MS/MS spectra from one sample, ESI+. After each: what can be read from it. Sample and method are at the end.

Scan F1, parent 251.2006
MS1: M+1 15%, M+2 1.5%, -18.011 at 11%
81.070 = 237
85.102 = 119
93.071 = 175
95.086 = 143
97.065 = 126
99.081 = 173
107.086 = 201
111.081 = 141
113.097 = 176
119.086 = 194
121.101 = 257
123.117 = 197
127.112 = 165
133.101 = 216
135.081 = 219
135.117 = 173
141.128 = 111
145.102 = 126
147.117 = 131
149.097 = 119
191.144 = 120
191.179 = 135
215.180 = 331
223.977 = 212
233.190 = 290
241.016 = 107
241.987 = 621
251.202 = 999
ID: Losses from the precursor: H2O to 233.190, 2 H2O to 215.180. Peaks explained: 215.180 C16H23+, 121.101 C9H13+. Composition C16H27O2+; not identified further. Confidence 0.91. It comes off at 1408 s. CE 25.

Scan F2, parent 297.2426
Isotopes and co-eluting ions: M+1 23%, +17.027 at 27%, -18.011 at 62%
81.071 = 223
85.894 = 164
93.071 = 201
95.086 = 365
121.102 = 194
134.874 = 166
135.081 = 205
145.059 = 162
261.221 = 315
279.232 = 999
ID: Assigned ions: 135.081 C9H11O+, 121.102 C9H13+, 95.086 C7H11+, 93.071 C7H9+, 81.071 C6H9+. Composition C18H33O3+; not identified further. It comes off at 1411 s. CE 25.

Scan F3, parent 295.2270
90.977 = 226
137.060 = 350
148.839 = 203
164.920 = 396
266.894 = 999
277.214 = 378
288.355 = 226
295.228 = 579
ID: Tentative composition C18H31O3+. A better scan would help confirm this. Some main peaks are unassigned, so the spectrum may be mixed. The spectrum may be mixed. It comes off at 1408 s. CE 25.

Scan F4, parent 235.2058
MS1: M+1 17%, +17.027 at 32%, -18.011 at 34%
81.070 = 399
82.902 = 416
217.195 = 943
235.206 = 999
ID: Tentative composition C16H27O+. It comes off at 1405 s. CE 25.

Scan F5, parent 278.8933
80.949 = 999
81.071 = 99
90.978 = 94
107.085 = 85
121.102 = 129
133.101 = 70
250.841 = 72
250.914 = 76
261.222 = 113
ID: Reads as inorganic or metal-containing ion. A better scan would help confirm this. Confidence 0.78. The spectrum may be mixed. It comes off at 1405 s. CE 25.

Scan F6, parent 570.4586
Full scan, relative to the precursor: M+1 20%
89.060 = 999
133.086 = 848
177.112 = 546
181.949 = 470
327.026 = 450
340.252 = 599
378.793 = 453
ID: Tentative composition C29H64NO9+. A better scan would help confirm this. Confidence 0.73. It comes off at 1410 s. CE 25.

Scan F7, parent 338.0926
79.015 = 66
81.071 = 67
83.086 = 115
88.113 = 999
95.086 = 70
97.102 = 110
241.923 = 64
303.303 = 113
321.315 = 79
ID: Low-mass fragments fit 97.102 C7H13+, 95.086 C7H11+, 88.113 C5H14N+, 83.086 C6H11+, 81.071 C6H9+. No confident formula. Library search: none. The spectrum may be mixed. It comes off at 1413 s. CE 25.

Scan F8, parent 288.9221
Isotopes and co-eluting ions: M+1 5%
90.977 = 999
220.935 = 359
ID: Reads as inorganic or metal-containing ion. A better scan would help confirm this. Confidence 0.78. It comes off at 1409 s. CE 25.

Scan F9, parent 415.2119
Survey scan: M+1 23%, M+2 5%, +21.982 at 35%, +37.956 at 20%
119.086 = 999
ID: Tentative composition C24H31O6+. Confidence 0.81. It comes off at 1409 s. CE 25.
Candidates for C24H30O6 [M+H]+, with the chance of each: Dimethyldibenzylidene sorbitol, Cc1ccc(C2OC3COC(c4ccc(C)c(C)c4)OC3C(C(O)CO)O2)cc1C: 30% | CCc1ccc(C2OC3COC(c4ccc(CC)cc4)OC3C(C(O)CO)O2)cc1: 6% | other: 64%

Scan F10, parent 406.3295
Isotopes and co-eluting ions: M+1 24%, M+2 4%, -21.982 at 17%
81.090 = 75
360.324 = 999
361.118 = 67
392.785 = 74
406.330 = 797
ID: Tentative composition C23H45NNaO3+. It comes off at 1408 s. CE 25.

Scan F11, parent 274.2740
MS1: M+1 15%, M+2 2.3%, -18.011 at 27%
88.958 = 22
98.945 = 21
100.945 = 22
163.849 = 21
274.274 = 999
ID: Tentative composition C16H36NO2+. It comes off at 1413 s. CE 25.

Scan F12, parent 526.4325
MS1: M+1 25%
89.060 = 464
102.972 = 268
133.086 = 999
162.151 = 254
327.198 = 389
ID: Tentative composition C27H60NO8+. A better scan would help confirm this. Confidence 0.73. It comes off at 1405 s. CE 25.

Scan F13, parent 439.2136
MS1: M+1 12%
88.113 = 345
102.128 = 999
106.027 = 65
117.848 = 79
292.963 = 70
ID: Low-mass fragments fit 102.128 C6H16N+, 88.113 C5H14N+. No confident formula. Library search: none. It comes off at 1412 s. CE 25.

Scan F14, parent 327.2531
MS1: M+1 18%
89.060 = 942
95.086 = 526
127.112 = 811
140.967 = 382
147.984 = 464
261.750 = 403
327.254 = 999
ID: Main product ions: 127.112 C8H15O+, 95.086 C7H11+. Tentative composition C19H35O4+. Confidence 0.51. It comes off at 1406 s. CE 25.

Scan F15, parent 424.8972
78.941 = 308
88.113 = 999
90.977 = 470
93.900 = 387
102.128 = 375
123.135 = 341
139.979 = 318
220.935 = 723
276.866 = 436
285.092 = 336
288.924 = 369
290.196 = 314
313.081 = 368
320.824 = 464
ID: Reads as inorganic or metal-containing ion. A better scan would help confirm this. Confidence 0.78. The spectrum may be mixed. It comes off at 1407 s. CE 25.

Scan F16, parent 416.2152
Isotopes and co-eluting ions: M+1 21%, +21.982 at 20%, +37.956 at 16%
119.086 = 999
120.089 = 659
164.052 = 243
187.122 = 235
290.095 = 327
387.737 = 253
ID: Tentative composition C24H31O6+. What was isolated is the M+1 isotope of that ion. It comes off at 1407 s. CE 25.

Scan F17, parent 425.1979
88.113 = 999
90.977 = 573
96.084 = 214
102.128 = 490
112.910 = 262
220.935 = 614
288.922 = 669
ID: Low-mass fragments fit 102.128 C6H16N+, 88.113 C5H14N+. No confident formula. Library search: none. The spectrum may be mixed. It comes off at 1408 s. CE 25.

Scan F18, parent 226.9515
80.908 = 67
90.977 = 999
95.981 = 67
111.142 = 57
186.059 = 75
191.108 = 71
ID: Reads as inorganic or metal-containing ion. Confidence 0.65. It comes off at 1406 s. CE 25.

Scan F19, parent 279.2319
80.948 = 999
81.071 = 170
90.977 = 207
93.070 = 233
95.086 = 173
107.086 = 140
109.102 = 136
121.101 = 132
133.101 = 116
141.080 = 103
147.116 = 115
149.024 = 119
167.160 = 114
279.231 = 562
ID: Low-mass fragments fit 133.101 C10H13+, 121.101 C9H13+, 109.102 C8H13+, 107.086 C8H11+, 95.086 C7H11+, 93.070 C7H9+, 81.071 C6H9+. No confident formula. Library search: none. The spectrum may be mixed. It comes off at 1413 s. CE 25.

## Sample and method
Organism or sample type: Homo sapiens
Acquired on: Thermo Q Exactive Orbitrap
Run details: a blank or control run
Sample metadata: extract: methanol-chloroform lipid extraction; genotype: control shRNA (shNC); method: positive ion mode; strain: RCC4; material: renal cancer cells; medium: DMEM with 10% fetal bovine serum
Title: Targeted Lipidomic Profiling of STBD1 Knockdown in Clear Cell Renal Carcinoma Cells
